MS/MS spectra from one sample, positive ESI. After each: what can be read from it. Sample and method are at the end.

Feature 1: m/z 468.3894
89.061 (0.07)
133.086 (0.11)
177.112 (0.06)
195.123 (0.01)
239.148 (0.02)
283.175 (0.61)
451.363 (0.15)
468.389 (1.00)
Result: [M+NH4]+ of C24H50O7; a weak lead is Hexaethylene glycol monododecyl ether, CCCCCCCCCCCCOCCOCCOCCOCCOCCOCCO or something close to it. Likely class: Organooxygen compounds. Estimated probability 0.51. tR 932 s.
Candidates for C24H50O7 [M+NH4]+, with the chance of each: Hexaethylene glycol monododecyl ether, CCCCCCCCCCCCOCCOCCOCCOCCOCCOCCO (27%); CCCCCCCCCCC(C)OCCOCCOCCOCCOCCOCCO (in silico) (4%); CCCCCCCC(CCCC)OCCOCCOCCOCCOCCOCCO (3%); other (66%)
Peak formulas, by exact mass: 283.175 C12H27O7+; 451.363 C24H51O7+ (loss of NH3); 468.389 precursor

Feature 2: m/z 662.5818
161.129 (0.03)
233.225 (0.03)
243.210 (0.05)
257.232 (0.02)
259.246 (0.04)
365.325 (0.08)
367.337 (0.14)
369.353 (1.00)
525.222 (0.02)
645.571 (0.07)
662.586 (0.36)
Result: Tentatively the lipid CE 18:4 (C45H72O2, [M+NH4]+). Estimated probability 0.67. tR 617 s.
Peak formulas, by exact mass: 243.210 C18H27+; 367.337 C27H43+; 369.353 C27H45+; 662.586 precursor

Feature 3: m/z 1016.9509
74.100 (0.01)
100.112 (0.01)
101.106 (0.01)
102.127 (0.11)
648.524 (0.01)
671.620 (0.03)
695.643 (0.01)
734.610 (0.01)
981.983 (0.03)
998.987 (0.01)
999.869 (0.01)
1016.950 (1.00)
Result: Fragments with one fitting formula: 102.127 C6H16N+, 100.112 C6H14N+. Formula: undetermined. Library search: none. tR 662 s.

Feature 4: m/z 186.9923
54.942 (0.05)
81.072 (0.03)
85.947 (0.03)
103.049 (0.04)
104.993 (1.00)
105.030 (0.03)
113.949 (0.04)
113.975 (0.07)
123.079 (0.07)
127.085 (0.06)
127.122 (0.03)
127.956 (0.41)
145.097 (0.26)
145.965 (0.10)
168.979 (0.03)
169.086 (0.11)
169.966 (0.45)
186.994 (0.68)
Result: Neutral losses: NH3 to 169.966. Formula: undetermined. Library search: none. tR 875 s.

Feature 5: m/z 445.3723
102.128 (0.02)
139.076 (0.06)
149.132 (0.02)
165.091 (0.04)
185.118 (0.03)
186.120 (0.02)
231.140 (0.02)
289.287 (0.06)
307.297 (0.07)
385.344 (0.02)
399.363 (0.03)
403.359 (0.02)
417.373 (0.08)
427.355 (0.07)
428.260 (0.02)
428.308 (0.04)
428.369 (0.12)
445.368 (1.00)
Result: Fragments with one fitting formula: 149.132 C11H17+, 102.128 C6H16N+. Formula: undetermined. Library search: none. tR 737 s.

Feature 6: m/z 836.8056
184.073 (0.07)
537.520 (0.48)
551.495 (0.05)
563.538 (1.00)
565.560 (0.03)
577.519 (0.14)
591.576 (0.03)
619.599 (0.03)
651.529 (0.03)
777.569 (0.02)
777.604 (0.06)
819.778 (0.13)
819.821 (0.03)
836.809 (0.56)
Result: Tentative composition C53H106NO5+. Another ion of the same compound would help confirm this. Estimated probability 0.77. tR 656 s.
Peak formulas, by exact mass: 563.538 C37H71O3+; 819.778 C53H103O5+ (loss of NH3); 836.809 precursor

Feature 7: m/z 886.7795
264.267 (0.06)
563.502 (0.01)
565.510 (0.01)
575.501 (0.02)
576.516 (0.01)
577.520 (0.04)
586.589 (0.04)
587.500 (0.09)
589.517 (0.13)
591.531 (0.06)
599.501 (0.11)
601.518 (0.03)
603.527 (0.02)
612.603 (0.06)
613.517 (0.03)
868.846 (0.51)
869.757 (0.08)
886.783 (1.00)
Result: Composition C56H104NO6+; not identified further. tR 620 s.

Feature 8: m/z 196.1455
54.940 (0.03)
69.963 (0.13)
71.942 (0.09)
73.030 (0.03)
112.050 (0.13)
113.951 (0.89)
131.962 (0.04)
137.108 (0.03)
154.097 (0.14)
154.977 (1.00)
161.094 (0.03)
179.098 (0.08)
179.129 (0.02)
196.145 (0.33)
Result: Fragments with one fitting formula: 154.097 C7H12N3O+, 112.050 C4H6N3O+. Formula: undetermined. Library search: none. tR 921 s.

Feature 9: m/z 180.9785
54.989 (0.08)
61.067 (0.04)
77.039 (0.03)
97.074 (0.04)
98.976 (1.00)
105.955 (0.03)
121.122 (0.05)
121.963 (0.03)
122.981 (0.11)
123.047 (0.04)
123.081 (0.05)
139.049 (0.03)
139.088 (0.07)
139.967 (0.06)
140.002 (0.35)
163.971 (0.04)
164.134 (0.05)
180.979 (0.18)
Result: Likely inorganic or metal-containing ion. Estimated probability 0.80. tR 811 s.

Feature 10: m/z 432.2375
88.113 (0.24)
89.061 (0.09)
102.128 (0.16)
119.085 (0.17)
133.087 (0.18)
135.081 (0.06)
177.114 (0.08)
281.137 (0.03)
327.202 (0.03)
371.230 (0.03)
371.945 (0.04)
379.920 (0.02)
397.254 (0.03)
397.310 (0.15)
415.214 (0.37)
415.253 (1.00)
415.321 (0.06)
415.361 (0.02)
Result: Fragments with one fitting formula: 135.081 C9H11O+, 133.087 C6H13O3+, 119.085 C9H11+, 102.128 C6H16N+, 89.061 C4H9O2+, 88.113 C5H14N+. Possible markers: 133.087 (polyethylene glycol unit). Formula: undetermined. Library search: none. tR 976 s.

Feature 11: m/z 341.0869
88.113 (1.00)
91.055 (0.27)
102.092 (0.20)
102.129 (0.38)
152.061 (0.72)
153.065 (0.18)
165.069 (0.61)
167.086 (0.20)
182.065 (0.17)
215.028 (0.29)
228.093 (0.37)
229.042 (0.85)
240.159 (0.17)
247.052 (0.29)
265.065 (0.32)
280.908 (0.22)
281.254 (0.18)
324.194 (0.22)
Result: Fragments with one fitting formula: 102.129 C6H16N+, 102.092 C5H12NO+, 91.055 C7H7+. Possible markers: 91.055 (benzyl or tropylium). Formula: undetermined. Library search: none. tR 1014 s.

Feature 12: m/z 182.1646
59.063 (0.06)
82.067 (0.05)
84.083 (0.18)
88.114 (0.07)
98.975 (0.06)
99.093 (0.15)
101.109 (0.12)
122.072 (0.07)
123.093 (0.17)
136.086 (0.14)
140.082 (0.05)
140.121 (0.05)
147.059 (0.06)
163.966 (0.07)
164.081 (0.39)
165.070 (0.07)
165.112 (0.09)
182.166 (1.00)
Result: Tentative composition C10H20N3+. The call may need more than this one scan. tR 951 s.

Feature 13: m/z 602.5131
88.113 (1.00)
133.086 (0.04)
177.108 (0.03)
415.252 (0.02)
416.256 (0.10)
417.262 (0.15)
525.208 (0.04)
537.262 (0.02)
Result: Fragments with one fitting formula: 88.113 C5H14N+. Tentative formulas, best first: C38H68NO4+, score 0.45. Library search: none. tR 754 s.

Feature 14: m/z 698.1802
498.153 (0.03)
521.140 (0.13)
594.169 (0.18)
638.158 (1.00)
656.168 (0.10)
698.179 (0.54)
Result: Neutral losses: C2H2O to 656.168, C2H4O2 to 638.158. Formula: undetermined. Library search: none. tR 952 s.

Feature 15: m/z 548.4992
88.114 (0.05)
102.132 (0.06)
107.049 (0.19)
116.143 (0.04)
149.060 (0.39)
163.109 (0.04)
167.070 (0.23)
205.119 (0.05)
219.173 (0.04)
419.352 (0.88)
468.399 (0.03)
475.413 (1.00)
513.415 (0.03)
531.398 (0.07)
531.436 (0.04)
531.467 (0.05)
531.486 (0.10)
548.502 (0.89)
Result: [M+NH4]+ of C35H62O3; a weak lead is Irganox 1076, CCCCCCCCCCCCCCCCCCOC(=O)CCc1cc(C(C)(C)C)c(O)c(C(C)(C)C)c1 or something close to it. Likely class: Fatty Acyls. Estimated probability 0.53. tR 673 s.
Candidates for C35H62O3 [M+NH4]+, with the chance of each: Irganox 1076, CCCCCCCCCCCCCCCCCCOC(=O)CCc1cc(C(C)(C)C)c(O)c(C(C)(C)C)c1 (53%); octadecyl 3-(2,3-ditert-butyl-4-hydroxyphenyl)propanoate, CCCCCCCCCCCCCCCCCCOC(=O)CCc1ccc(O)c(C(C)(C)C)c1C(C)(C)C (3%); other (44%)
Peak formulas, by exact mass: 107.049 C7H7O+; 149.060 C9H9O2+; 167.070 C9H11O3+; 219.173 C15H23O+; 419.352 C27H47O3+; 475.413 C31H55O3+ (loss of C4H11N); 548.502 precursor

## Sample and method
Species: Homo sapiens
Clinical group: Sudden Infant Death Syndrome
Method: positive mode
Material: postmortem serum
Data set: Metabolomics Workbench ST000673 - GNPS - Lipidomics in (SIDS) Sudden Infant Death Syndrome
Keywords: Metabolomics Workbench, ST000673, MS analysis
